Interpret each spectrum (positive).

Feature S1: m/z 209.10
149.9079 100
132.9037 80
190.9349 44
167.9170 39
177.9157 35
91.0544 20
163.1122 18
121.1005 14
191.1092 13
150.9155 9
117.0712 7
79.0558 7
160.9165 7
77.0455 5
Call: Reads as inorganic or metal-containing ion. It comes off at 9.0 min.

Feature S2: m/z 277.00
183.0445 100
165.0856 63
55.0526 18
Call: Reads as inorganic or metal-containing ion. A better scan would help confirm this. It comes off at 9.0 min.

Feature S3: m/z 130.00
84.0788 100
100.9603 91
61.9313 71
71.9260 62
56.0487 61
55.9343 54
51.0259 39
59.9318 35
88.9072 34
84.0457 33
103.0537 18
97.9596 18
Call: Reads as inorganic or metal-containing ion. A better scan would help confirm this. It comes off at 9.0 min.

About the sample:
Organism: Mus musculus
Instrument: ABI Sciex 5600 TripleTOF
Genotype: wild type
Treatment: none (chow diet)
Material: serum
Dataset: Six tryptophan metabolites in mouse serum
